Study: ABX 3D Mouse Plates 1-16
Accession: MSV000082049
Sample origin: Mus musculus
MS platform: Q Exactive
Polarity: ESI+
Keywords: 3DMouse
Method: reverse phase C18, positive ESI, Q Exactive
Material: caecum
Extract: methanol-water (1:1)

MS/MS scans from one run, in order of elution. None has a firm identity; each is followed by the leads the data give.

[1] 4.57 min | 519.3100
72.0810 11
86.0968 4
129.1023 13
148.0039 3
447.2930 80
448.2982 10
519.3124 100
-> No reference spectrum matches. Formula: undetermined. By mass alone: 129.1023 C6H13N2O+, 72.0810 C4H10N+.

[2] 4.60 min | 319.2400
81.0700 5 C6H9+
93.0700 6 C7H9+
95.0855 5 C7H11+
109.1013 3 C8H13+
121.1011 6 C9H13+
145.1013 6 C11H13+
155.0852 3 C12H11+
157.1012 3 C12H13+
159.1168 13 C12H15+
169.1009 6 C13H13+
185.1333 5 C14H17+
209.1327 13 C16H17+
211.1482 9 C16H19+
223.1485 17 C17H19+ (loss of C7H12)
235.1483 5 C18H19+ (loss of C6H12)
237.1634 6 C18H21+ (loss of C6H10)
263.1790 11 C20H23+ (loss of C4H8)
319.2421 100 precursor
-> Best ion formula, uncertain: C24H31+.

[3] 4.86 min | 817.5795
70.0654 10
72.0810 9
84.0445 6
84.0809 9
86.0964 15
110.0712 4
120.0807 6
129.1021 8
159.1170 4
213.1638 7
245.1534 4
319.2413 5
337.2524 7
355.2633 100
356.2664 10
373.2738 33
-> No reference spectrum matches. Formula: undetermined. By mass alone: 129.1021 C6H13N2O+, 120.0807 C8H10N+, 86.0964 C5H12N+, 84.0809 C5H10N+, 84.0445 C4H6NO+, 72.0810 C4H10N+, 70.0654 C4H8N+. Often a marker: 86.0964 (leucine or isoleucine immonium); isomers are possible.

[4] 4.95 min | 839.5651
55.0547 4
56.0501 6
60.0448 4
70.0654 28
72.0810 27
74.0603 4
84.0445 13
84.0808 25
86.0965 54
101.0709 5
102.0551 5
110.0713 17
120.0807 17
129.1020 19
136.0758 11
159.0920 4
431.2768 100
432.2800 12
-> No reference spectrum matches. Formula: undetermined. By mass alone: 136.0758 C8H10NO+, 129.1020 C6H13N2O+, 120.0807 C8H10N+, 110.0713 C5H8N3+, 102.0551 C4H8NO2+, 101.0709 C4H9N2O+, 86.0965 C5H12N+, 84.0808 C5H10N+, 84.0445 C4H6NO+, 72.0810 C4H10N+, 70.0654 C4H8N+, 56.0501 C3H6N+. Often a marker: 120.0807 (phenylalanine immonium), 110.0713 (histidine immonium), 86.0965 (leucine or isoleucine immonium); isomers are possible.

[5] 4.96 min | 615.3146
72.0811 4 C4H10N+
86.0964 8 C5H12N+
146.0577 12 C7H9NNaO+
190.0837 5 C9H13NNaO2+
202.0838 77 C10H13NNaO2+
203.0873 5
313.1518 100
314.1548 8
325.1528 35 C17H22N2NaO3+
615.3157 7 precursor
-> [M+Na]+ of C33H44N4O6, probably Urobilinogen, CCC1=C(C)C(Cc2[nH]c(Cc3[nH]c(CC4NC(=O)C(C)=C4CC)c(C)c3CCC(=O)O)c(CCC(=O)O)c2C)NC1=O. Likely class: Tetrapyrroles and derivatives.
Ranked candidates for C33H44N4O6 [M+Na]+: Urobilinogen, CCC1=C(C)C(Cc2[nH]c(Cc3[nH]c(CC4NC(=O)C(C)=C4CC)c(C)c3CCC(=O)O)c(CCC(=O)O)c2C)NC1=O: 73%; CCC1=C(C)C(Cc2[nH]c(Cc3[nH]c(CC4NC(=O)C(CC)=C4C)c(C)c3CCC(=O)O)c(CCC(=O)O)c2C)NC1=O: 8%; not listed: 19%

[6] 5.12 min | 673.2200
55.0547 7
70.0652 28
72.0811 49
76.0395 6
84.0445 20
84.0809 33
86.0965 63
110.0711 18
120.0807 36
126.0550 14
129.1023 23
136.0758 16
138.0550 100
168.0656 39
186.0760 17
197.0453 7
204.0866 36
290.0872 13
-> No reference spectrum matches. Tentative formulas, best first: C27H37N4O16+ (score 0.12, explains 100%). By mass alone: 168.0656 C8H10NO3+, 138.0550 C7H8NO2+, 136.0758 C8H10NO+, 129.1023 C6H13N2O+, 126.0550 C6H8NO2+, 120.0807 C8H10N+, 110.0711 C5H8N3+, 86.0965 C5H12N+, 84.0809 C5H10N+, 84.0445 C4H6NO+, 76.0395 C2H6NO2+, 72.0811 C4H10N+, 70.0652 C4H8N+, 55.0547 C4H7+. Often a marker: 136.0758 (tyrosine immonium), 120.0807 (phenylalanine immonium), 110.0711 (histidine immonium); isomers are possible.

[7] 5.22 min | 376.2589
57.0704 11 C4H9+
98.0350 1 C3H4N3O+
126.0548 1 C6H8NO2+
209.1286 7 C11H17N2O2+
218.1279 1 C12H16N3O+
219.1131 1 C12H15N2O2+
275.1754 4 C16H23N2O2+
292.2015 7 C16H26N3O2+ (loss of C5H8O)
293.1854 8 C16H25N2O3+ (loss of C5H9N)
302.1862 16 C17H24N3O2+ (loss of C4H10O)
358.2472 1
376.2596 100 precursor
-> [M+H]+ of C21H33N3O3, probably CC(C)(C)C(=O)Nc1cc(NC(=O)C(C)(C)C)cc(NC(=O)C(C)(C)C)c1. Likely class: Benzene and substituted derivatives.
Ranked candidates for C21H33N3O3 [M+H]+: CC(C)(C)C(=O)Nc1cc(NC(=O)C(C)(C)C)cc(NC(=O)C(C)(C)C)c1: 74%; not listed: 26%

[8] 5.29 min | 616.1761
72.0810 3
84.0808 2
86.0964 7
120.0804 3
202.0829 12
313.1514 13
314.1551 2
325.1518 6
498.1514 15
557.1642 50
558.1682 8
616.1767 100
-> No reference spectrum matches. Formula: undetermined. By mass alone: 120.0804 C8H10N+, 86.0964 C5H12N+, 72.0810 C4H10N+.

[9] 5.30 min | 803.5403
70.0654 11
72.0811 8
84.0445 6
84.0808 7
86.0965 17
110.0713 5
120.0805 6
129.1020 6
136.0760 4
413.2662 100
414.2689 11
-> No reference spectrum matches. Formula: undetermined. By mass alone: 129.1020 C6H13N2O+, 120.0805 C8H10N+, 110.0713 C5H8N3+, 86.0965 C5H12N+, 84.0808 C5H10N+, 84.0445 C4H6NO+, 72.0811 C4H10N+, 70.0654 C4H8N+. Often a marker: 86.0965 (leucine or isoleucine immonium); isomers are possible.

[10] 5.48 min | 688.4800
59.0496 88 C3H7O+
86.0965 6
103.0754 13 C5H11O2+
117.0910 12 C6H13O2+
131.0703 100 C6H11O3+
189.1119 6 C9H17O4+
-> Best ion formula, uncertain: C33H70NO13+. A better scan would help confirm this.

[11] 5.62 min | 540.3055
86.0965 21 C5H12N+
104.1070 100 C5H14NO+
146.9819 21 C2H5NaO4P+
481.2327 36 C23H39NaO7P+ (loss of C3H9N)
540.3054 4 precursor
-> Likely formula C26H48NO7P ([M+Na]+, ion C26H48NNaO7P+). Likely class: Glycerophospholipids.

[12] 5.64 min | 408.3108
107.0855 5 C8H11+
121.1009 4 C9H13+
133.1009 5 C10H13+
135.1167 5 C10H15+
147.1167 6 C11H15+
159.1169 6 C12H15+
211.1483 4 C16H19+
213.1640 10 C16H21+
227.1797 6
243.2108 14 C18H27+
285.2213 4
319.2424 11 C24H31+ (loss of H11NO4)
337.2522 51 C24H33O+ (loss of H9NO3)
338.2559 4
355.2633 100 C24H35O2+ (loss of 2 H2O + NH3)
356.2664 9
373.2741 30 C24H37O3+ (loss of H2O + NH3)
408.3104 4 precursor
-> Tentatively 7alpha-hydroxy-3-oxo-5beta-cholan-24-oate, CC(CCC(=O)O)C1CCC2C3C(O)CC4CC(=O)CCC4(C)C3CCC12C or a related isomer (C24H38O4, [M+NH4]+). Likely class: Steroids and steroid derivatives.
Ranked candidates for C24H38O4 [M+NH4]+: Apocholic acid, CC(CCC(=O)O)C1CCC2=C3CCC4CC(O)CCC4(C)C3CC(O)C21C: 30%; 7alpha-hydroxy-3-oxo-5beta-cholan-24-oate, CC(CCC(=O)O)C1CCC2C3C(O)CC4CC(=O)CCC4(C)C3CCC12C: 12%; not listed: 58%

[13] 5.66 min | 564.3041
86.0964 22 C5H12N+
104.1070 100 C5H14NO+
146.9816 17 C2H5NaO4P+
505.2329 32 C25H39NaO7P+ (loss of C3H9N)
-> Tentatively the lipid LPC 20:5 (C28H48NO7P, [M+Na]+).

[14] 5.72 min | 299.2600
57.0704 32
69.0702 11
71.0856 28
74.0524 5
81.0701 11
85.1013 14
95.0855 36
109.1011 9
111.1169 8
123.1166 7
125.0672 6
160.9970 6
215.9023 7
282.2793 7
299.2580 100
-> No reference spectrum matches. Formula: undetermined. By mass alone: 111.1169 C8H15+, 95.0855 C7H11+, 85.1013 C6H13+, 81.0701 C6H9+, 71.0856 C5H11+, 69.0702 C5H9+, 57.0704 C4H9+.

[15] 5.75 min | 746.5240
59.0496 100 C3H7O+
70.0654 12
84.0810 9
86.0965 18
103.0755 12 C5H11O2+
117.0913 14 C6H13O2+
120.0808 8
131.0703 93 C6H11O3+
-> Best ion formula, uncertain: C36H76NO14+.

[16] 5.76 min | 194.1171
58.0656 22 C3H8N+
107.0490 3 C7H7O+ (loss of C4H9NO)
135.0440 67 C8H7O2+ (loss of C3H9N)
194.1176 100 precursor
-> [M]+ of C11H16NO2; best candidate, uncertain: (4-carboxyphenyl)methyl-trimethylazanium, C[N+](C)(C)Cc1ccc(C(=O)O)cc1.
Ranked candidates for C11H16NO2 [M]+: (4-carboxyphenyl)methyl-trimethylazanium, C[N+](C)(C)Cc1ccc(C(=O)O)cc1: 57%; (3-carboxyphenyl)methyl-trimethylazanium, C[N+](C)(C)Cc1cccc(C(=O)O)c1: 6%; not listed: 37%

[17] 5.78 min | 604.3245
70.0654 4 C4H8N+
86.0965 5 C5H12N+
214.0476 100 C10H9NNaO3+
215.0500 10
413.2659 20 C24H38NaO4+
604.3255 23 precursor
-> Likely formula C34H47NO7 ([M+Na]+, ion C34H47NNaO7+).
Ranked candidates for C34H47NO7 [M+Na]+: CC(CCC(=O)O)C1CCC2C3C(O)CC4CC(OC(=O)CC5C(=O)Nc6ccccc65)CCC4(C)C3CC(O)C12C (in silico): 17%; not listed: 83%

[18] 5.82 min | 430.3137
75.0266 100 C3H7S+
83.8951 7
92.0528 28 C3H10NS+
133.1008 8 C10H13+
332.1284 8
430.3156 51 precursor
-> Likely formula C27H47NO3S ([M+H-2H2O]+, ion C27H44NOS+). A better scan would help confirm this.
Ranked candidates for C27H47NO3S [M+H-2H2O]+: CSCCNC(=O)CCC(C)C1CCC2C3C(O)CC4CC(O)CCC4(C)C3CCC12C: 17%; CSCCNC(=O)CCC(C)C1CCC2C3CC(O)C4CC(O)CCC4(C)C3CCC12C (in silico): 8%; CSCCNC(=O)CCC(C)C1CCC2C3CCC4CC(O)CCC4(C)C3CC(O)C12C: 3%; not listed: 72%

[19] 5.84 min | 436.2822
67.0547 7 C5H7+
69.0701 4 C5H9+
70.0654 7 C4H8N+
81.0700 7 C6H9+
84.0808 13 C5H10N+
95.0855 6 C7H11+
155.0104 5 C3H8O5P+
158.0928 6
264.2416 7
264.2683 100 C18H34N+
282.2782 58 C18H36NO+
362.2440 6 C18H37NO4P+ (loss of C3H6O2)
418.2743 23
436.2816 21 precursor
-> Tentatively the lipid LPE O-16:2 (C21H42NO6P, [M+H]+).

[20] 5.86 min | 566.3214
67.0544 8 C5H7+
79.0544 5 C6H7+
81.0699 7 C6H9+
86.0965 44 C5H12N+
91.0544 7 C7H7+
93.0700 6 C7H9+
95.0854 7 C7H11+
97.0648 4 C6H9O+
104.1071 18 C5H14NO+
119.0856 6 C9H11+
129.0548 5 C6H9O3+
146.9818 100 C2H5NaO4P+
361.2736 5 C23H37O3+
383.2558 16
507.2486 29 C25H41NaO7P+ (loss of C3H9N)
508.2512 4
566.3242 7 precursor
-> Likely formula C28H50NO7P ([M+Na]+, ion C28H50NNaO7P+). Likely class: Glycerophospholipids.

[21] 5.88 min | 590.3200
67.0546 9 C5H7+
70.0653 5 C4H8N+
79.0541 5 C6H7+
86.0965 55 C5H12N+
93.0698 10 C7H9+
104.1071 8 C5H14NO+
105.0697 6 C8H9+
117.0702 6 C9H9+
146.9818 100 C2H5NaO4P+
338.1303 5
347.6573 5
407.2569 23
531.2480 40 C27H41NaO7P+ (loss of C3H9N)
-> Tentatively the lipid LPC 22:6 (C30H50NO7P, [M+Na]+).

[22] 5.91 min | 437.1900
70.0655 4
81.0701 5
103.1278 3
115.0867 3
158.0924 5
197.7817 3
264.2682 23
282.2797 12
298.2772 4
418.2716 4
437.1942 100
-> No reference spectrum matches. Formula: undetermined. By mass alone: 158.0924 C6H12N3O2+, 115.0867 C5H11N2O+, 81.0701 C6H9+, 70.0655 C4H8N+. Often a marker: 70.0655 (proline immonium); isomers are possible.

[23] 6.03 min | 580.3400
59.0495 7 C3H7O+
69.0702 11 C5H9+
76.0218 55 C2H6NS+
81.0700 44 C6H9+
86.0966 14 C5H12N+
95.0858 13 C7H11+
104.1070 52 C5H14NO+
109.1009 8 C8H13+
116.0166 27 C4H6NOS+
123.1162 8 C9H15+
144.0112 8 C5H6NO2S+
162.0222 72 C5H8NO3S+
179.0484 100
198.9682 8
233.0580 10
270.1759 8
447.3470 10 C28H47O4+
515.5631 9
-> Tentatively CC(C)=CCCC(C)=CCCC(C)=CCCC(C)=CCSCC(NC(=O)CCC(N)C(=O)O)C(=O)NCC(=O)O or a related isomer (C30H49N3O6S, [M+H]+).
Ranked candidates for C30H49N3O6S [M+H]+: CC(C)=CCCC(C)=CCCC(C)=CCCC(C)=CCSCC(NC(=O)CCC(N)C(=O)O)C(=O)NCC(=O)O: 51%; CC(C)=CCCC(C)=CCCC(C)=CCCC(C)=CCNC(CCC(=O)NC(CS)C(=O)NCC(=O)O)C(=O)O: 8%; not listed: 41%

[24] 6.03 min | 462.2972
67.0545 19 C5H7+
69.0701 14 C5H9+
70.0654 11 C4H8N+
79.0545 9 C6H7+
81.0701 27 C6H9+
84.0808 11 C5H10N+
93.0698 14 C7H9+
95.0856 28 C7H11+
107.0855 10 C8H11+
109.1012 11 C8H13+
121.1011 15 C9H13+
290.2838 100 C20H36N+
291.2871 9
308.2942 100 C20H38NO+
309.2980 11
388.2614 10 C20H39NO4P+ (loss of C3H6O2)
444.2877 40 C23H43NO5P+ (loss of H2O)
462.2997 38 precursor
-> Probably LPE O-18:3, C23H44NO6P, as [M+H]+.

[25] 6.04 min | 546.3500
86.0965 13 C5H12N+
104.1070 11 C5H14NO+
124.9998 7
184.0733 100
185.0763 5
-> Best ion formula, uncertain: C26H54NNaO7P+. Another ion of the same compound would help confirm this.
